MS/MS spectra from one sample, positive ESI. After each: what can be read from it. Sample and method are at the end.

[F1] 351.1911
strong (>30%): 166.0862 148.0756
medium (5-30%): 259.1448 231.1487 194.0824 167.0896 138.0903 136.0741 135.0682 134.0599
Best ion formula, uncertain: C18H27N2O5+. (p = 0.64). Retention time: 266 s.
Assigned peaks: m/z 134.0599 C8H8NO+; m/z 135.0682 C8H9NO+•; m/z 148.0756 C9H10NO+; m/z 166.0862 C9H12NO2+; m/z 194.0824 C10H12NO3+; m/z 231.1487 C14H19N2O+; m/z 259.1448 C15H19N2O2+ (loss of C3H8O3)

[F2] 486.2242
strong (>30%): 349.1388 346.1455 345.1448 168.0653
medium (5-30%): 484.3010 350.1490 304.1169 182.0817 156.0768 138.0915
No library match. Tentative formulas, best first: C25H32N3O7+ 0.29. Fragments with one fitting formula: 156.0768 C6H10N3O2+, 138.0915 C8H12NO+. Retention time: 268 s.

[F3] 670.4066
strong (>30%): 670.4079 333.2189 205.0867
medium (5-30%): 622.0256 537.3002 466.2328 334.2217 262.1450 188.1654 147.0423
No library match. Tentative formulas, best first: C37H56N3O8+ 0.22. Retention time: 268 s.

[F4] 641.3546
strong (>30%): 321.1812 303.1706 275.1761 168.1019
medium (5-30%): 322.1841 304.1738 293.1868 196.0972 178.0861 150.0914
Best ion formula, uncertain: C34H49N4O8+. This ion alone may not settle the call. (p = 0.70). Retention time: 271 s.
Assigned peaks: m/z 150.0914 C9H12NO+; m/z 168.1019 C9H14NO2+; m/z 178.0861 C10H12NO2+; m/z 196.0972 C10H14NO3+; m/z 275.1761 C16H23N2O2+; m/z 293.1868 C16H25N2O3+; m/z 303.1706 C17H23N2O3+; m/z 321.1812 C17H25N2O4+

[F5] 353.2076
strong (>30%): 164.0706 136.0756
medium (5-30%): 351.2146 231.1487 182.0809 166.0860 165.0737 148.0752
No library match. Tentative formulas, best first: C18H29N2O5+ 0.57. If right, neutral C18H28N2O5, [M+H]+. If C18H29N2O5+: assigned ions: 231.1487 C14H19N2O+, 182.0809 C9H12NO3+, 166.0860 C9H12NO2+, 164.0706 C9H10NO2+, 148.0752 C9H10NO+, 136.0756 C8H10NO+. Retention time: 274 s.

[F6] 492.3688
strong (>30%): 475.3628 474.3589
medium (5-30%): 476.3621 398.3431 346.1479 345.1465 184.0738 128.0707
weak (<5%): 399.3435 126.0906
C29H50NO5+; most likely C29H49NO5 as [M+H]+. No structure assigned. This scan alone may not settle the call. (p = 0.85). Retention time: 276 s.
Assigned peaks: m/z 126.0906 C7H12NO+; m/z 128.0707 C6H10NO2+; m/z 184.0738 C9H12O4+•; m/z 398.3431 C27H44NO+ (loss of C2H6O4); m/z 474.3589 C29H48NO4+ (loss of H2O)

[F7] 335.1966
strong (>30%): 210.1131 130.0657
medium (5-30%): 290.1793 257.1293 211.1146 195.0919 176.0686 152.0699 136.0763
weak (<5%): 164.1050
Best ion formula, uncertain: C18H27N2O4+. (p = 0.51). Retention time: 278 s.
Assigned peaks: m/z 130.0657 C9H8N+; m/z 136.0763 C8H10NO+; m/z 152.0699 C8H10NO2+; m/z 210.1131 C11H16NO3+; m/z 257.1293 C15H17N2O2+ (loss of C3H10O2)

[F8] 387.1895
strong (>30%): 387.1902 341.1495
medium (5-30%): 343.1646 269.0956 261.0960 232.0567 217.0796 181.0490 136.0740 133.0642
Best ion formula, uncertain: C19H28N2NaO5+. This ion alone may not settle the call. Retention time: 281 s.

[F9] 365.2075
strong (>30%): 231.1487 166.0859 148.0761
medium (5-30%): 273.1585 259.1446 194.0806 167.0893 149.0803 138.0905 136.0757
Best ion formula, uncertain: C19H29N2O5+. (p = 0.75). Retention time: 281 s.
Assigned peaks: m/z 136.0757 C8H10NO+; m/z 138.0905 C8H12NO+; m/z 148.0761 C9H10NO+; m/z 166.0859 C9H12NO2+; m/z 194.0806 C10H12NO3+; m/z 231.1487 C14H19N2O+; m/z 259.1446 C15H19N2O2+

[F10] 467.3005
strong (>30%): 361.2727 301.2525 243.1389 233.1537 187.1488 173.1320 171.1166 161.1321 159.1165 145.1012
Best ion formula, uncertain: C26H43O7+. (p = 0.59). Retention time: 286 s.
Assigned peaks: m/z 145.1012 C11H13+; m/z 159.1165 C12H15+; m/z 161.1321 C12H17+; m/z 171.1166 C13H15+; m/z 173.1320 C13H17+; m/z 187.1488 C14H19+; m/z 233.1537 C15H21O2+; m/z 243.1389 C16H19O2+; m/z 301.2525 C21H33O+; m/z 361.2727 C23H37O3+

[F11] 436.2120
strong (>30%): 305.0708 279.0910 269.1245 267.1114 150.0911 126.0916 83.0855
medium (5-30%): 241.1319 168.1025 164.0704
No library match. Tentative formulas, best first: C18H34N3O7S+ 0.10. Fragments with one fitting formula: 168.1025 C9H14NO2+, 126.0916 C7H12NO+, 83.0855 C6H11+. Retention time: 291 s.

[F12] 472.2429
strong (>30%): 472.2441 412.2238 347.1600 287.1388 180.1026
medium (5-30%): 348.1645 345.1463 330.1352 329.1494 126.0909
C25H34N3O6+; most likely C25H33N3O6 as [M+H]+. No structure assigned. (p = 0.89). Retention time: 293 s.
Assigned peaks: m/z 126.0909 C7H12NO+; m/z 180.1026 C10H14NO2+; m/z 287.1388 C16H19N2O3+; m/z 329.1494 C18H21N2O4+; m/z 330.1352 C18H20NO5+; m/z 345.1463 C18H21N2O5+; m/z 347.1600 C18H23N2O5+; m/z 412.2238 C23H30N3O4+ (loss of C2H4O2); m/z 472.2441 C25H34N3O6+ (precursor)

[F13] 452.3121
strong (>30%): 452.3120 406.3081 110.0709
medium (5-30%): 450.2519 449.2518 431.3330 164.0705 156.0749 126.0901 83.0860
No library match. Formula: undetermined. Fragments with one fitting formula: 110.0709 C5H8N3+, 83.0860 C6H11+. Commonly read as 110.0709 (histidine immonium), though other structures fit. Retention time: 299 s.

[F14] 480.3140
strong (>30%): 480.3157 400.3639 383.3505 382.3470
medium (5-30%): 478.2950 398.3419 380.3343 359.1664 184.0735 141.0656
C27H46NO4S+; most likely C27H45NO4S as [M+H]+. No structure assigned. This scan alone may not settle the call. (p = 0.74). Retention time: 299 s.
Assigned peaks: m/z 184.0735 C9H12O4+•; m/z 380.3343 C24H46NS+ (loss of C3O4); m/z 382.3470 C27H44N+ (loss of H2O4S); m/z 398.3419 C27H44NO+ (loss of H2O3S); m/z 480.3157 C27H46NO4S+ (precursor)

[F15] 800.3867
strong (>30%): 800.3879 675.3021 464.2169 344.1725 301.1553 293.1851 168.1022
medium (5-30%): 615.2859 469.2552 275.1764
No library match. Formula: undetermined. Retention time: 300 s.

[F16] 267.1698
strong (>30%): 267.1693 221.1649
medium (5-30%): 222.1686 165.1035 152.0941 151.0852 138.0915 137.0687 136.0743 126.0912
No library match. Tentative formulas, best first: C14H23N2O3+ 0.74. If right, neutral C14H22N2O3, [M+H]+. If C14H23N2O3+: fragment formulas: 221.1649 C13H21N2O+, 138.0915 C8H12NO+, 126.0912 C7H12NO+. Neutral losses: CH2O2 to 221.1649. Retention time: 302 s.

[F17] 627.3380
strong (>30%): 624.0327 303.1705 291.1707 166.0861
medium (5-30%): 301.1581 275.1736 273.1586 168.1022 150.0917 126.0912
C33H47N4O8+; most likely C33H46N4O8 as [M+H]+. No structure assigned. Likely class: Tetrapyrroles and derivatives. This scan alone may not settle the call. (p = 0.84). Retention time: 302 s.
Assigned peaks: m/z 126.0912 C7H12NO+; m/z 150.0917 C9H12NO+; m/z 166.0861 C9H12NO2+; m/z 168.1022 C9H14NO2+; m/z 291.1707 C16H23N2O3+; m/z 301.1581 C22H21O+; m/z 303.1705 C17H23N2O3+

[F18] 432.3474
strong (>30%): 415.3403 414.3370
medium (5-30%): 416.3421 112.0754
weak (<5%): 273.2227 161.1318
Tentatively CC1CNC2C(C)C3C(CC4C5CCC6CC(O)CCC6(C)C5CCC43C)OC2(O)C1 or a related isomer (C27H45NO3, [M+H]+). (p = 0.51). Retention time: 304 s.
Assigned peaks: m/z 112.0754 C6H10NO+; m/z 161.1318 C12H17+; m/z 273.2227 C19H29O+; m/z 414.3370 C27H44NO2+ (loss of H2O)
Ranked candidates for C27H45NO3 [M+H]+: 35% CC1CNC2C(C)C3C(CC4C5CCC6CC(O)CCC6(C)C5CCC43C)OC2(O)C1; 6% CC1CNC2(CC1O)OC1CC3C4CCC5CC(O)CCC5(C)C4CCC3(C)C1C2C; 3% Peimine, CC1CCC2N(C1)CC1C3CC4C(CC(O)C5CC(O)CCC54C)C3CCC1C2(C)O; 56% not listed

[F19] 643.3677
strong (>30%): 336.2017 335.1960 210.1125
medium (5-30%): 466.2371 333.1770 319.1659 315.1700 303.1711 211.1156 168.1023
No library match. Formula: undetermined. Retention time: 306 s.

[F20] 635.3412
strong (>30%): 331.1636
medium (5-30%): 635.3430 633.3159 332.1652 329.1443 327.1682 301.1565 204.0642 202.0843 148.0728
Best ion formula, uncertain: C33H48N4NaO7+. This ion alone may not settle the call. (p = 0.62). Retention time: 309 s.
Assigned peaks: m/z 202.0843 C10H13NNaO2+; m/z 331.1636 C16H24N2NaO4+; m/z 635.3430 C33H48N4NaO7+ (precursor)

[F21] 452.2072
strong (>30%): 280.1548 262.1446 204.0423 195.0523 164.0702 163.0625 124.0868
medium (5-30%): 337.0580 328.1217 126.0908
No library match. Formula: undetermined. Fragments with one fitting formula: 124.0868 C6H10N3+. Retention time: 314 s.

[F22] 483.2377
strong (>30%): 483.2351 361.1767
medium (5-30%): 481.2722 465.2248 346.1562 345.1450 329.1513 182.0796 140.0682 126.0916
Best ion formula, uncertain: C26H36NaO7+. This ion alone may not settle the call. Retention time: 318 s.

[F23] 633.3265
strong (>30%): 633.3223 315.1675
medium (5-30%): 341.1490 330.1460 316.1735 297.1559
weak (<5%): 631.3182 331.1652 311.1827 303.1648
C33H46N4NaO7+; most likely C33H46N4O7 as [M+Na]+. No structure assigned. Likely class: Tetrapyrroles and derivatives. This ion alone may not settle the call. (p = 0.79). Retention time: 322 s.
Assigned peaks: m/z 297.1559 C13H21N4O4+; m/z 303.1648 C10H24N4NaO5+; m/z 331.1652 C18H23N2O4+

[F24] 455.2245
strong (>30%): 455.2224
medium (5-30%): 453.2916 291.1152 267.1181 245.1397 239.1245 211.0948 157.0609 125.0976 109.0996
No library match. Formula: undetermined. Fragments with one fitting formula: 157.0609 C6H9N2O3+. Retention time: 323 s.

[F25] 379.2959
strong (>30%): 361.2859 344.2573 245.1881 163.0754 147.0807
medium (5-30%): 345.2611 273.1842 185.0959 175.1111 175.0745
Best ion formula, uncertain: C22H39N2O3+. (p = 0.54). Retention time: 325 s.
Assigned peaks: m/z 147.0807 C10H11O+; m/z 163.0754 C10H11O2+; m/z 175.1111 C12H15O+; m/z 185.0959 C13H13O+; m/z 344.2573 C22H34NO2+ (loss of H2O + NH3); m/z 361.2859 C22H37N2O2+ (loss of H2O)

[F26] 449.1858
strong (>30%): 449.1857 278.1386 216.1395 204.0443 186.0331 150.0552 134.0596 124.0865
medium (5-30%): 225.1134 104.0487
C21H29N4O5S+; most likely C21H28N4O5S as [M+H]+. No structure assigned. This scan alone may not settle the call. (p = 0.75). Retention time: 331 s.
Assigned peaks: m/z 104.0487 C7H6N+; m/z 124.0865 C6H10N3+; m/z 134.0596 C8H8NO+; m/z 150.0552 C8H8NO2+; m/z 216.1395 C14H18NO+; m/z 278.1386 C15H20NO4+; m/z 449.1857 C21H29N4O5S+ (precursor)

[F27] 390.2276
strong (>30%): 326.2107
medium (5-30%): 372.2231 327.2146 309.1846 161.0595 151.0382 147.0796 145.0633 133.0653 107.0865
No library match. Formula: undetermined. Neutral losses: CH2O2 + H2O to 326.2107. Retention time: 331 s.

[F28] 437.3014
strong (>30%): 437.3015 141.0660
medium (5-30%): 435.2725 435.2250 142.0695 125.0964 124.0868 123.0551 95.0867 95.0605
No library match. Tentative formulas, best first: C24H41N2O5+ 0.89. If right, neutral C24H40N2O5, [M+H]+. If C24H41N2O5+: fragments: 141.0660 C6H9N2O2+, 125.0964 C8H13O+, 123.0551 C6H7N2O+, 95.0605 C5H7N2+. Retention time: 334 s.

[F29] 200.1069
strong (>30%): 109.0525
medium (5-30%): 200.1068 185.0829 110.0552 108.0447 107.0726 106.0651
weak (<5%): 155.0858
Tentatively 3-(4-methylanilino)phenol, Cc1ccc(Nc2cccc(O)c2)cc1 or a related isomer (C13H13NO, [M+H]+). Likely class: Benzene and substituted derivatives. (p = 0.50). Retention time: 341 s.
Assigned peaks: m/z 106.0651 C7H8N+ (loss of C6H6O); m/z 107.0726 C7H9N+•; m/z 108.0447 C6H6NO+ (loss of C7H8); m/z 109.0525 C6H7NO+•; m/z 155.0858 C12H11+ (loss of CH3NO); m/z 200.1068 C13H14NO+ (precursor)

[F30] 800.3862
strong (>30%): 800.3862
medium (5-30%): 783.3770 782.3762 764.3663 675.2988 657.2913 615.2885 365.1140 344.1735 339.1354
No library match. Formula: undetermined. Neutral losses: H2O to 782.3762, 2 H2O to 764.3663. Retention time: 348 s.

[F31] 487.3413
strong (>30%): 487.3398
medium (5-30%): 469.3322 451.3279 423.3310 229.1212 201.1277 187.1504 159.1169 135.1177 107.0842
Composition C30H47O5+; not identified further. Retention time: 366 s.

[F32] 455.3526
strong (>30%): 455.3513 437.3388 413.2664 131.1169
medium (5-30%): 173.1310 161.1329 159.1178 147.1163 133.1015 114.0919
Composition C30H47O3+; not identified further. Retention time: 375 s.

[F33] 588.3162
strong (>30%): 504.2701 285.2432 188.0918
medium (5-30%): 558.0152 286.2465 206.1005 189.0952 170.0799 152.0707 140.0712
Best ion formula, uncertain: C25H51NO12P+. (p = 0.70). Retention time: 376 s.
Assigned peaks: m/z 140.0712 C7H10NO2+; m/z 152.0707 C8H10NO2+; m/z 188.0918 C8H14NO4+; m/z 285.2432 C17H33O3+

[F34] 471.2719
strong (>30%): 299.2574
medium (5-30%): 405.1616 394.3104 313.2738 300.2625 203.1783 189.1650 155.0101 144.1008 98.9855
Likely the lipid LPG 15:0 (C21H43O9P, [M+H]+). (p = 0.76). Retention time: 412 s.
Assigned peaks: m/z 155.0101 C3H8O5P+; m/z 299.2574 C18H35O3+; m/z 313.2738 C19H37O3+

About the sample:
Organism: Homo sapiens
MS platform: maXis
Preparation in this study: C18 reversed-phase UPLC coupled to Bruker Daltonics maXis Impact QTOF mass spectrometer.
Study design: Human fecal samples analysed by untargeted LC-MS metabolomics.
Sample metadata: method: C18 reversed-phase UPLC, Bruker maXis Impact QTOF; material: feces
Study: ONR - Human- QTOF
Repository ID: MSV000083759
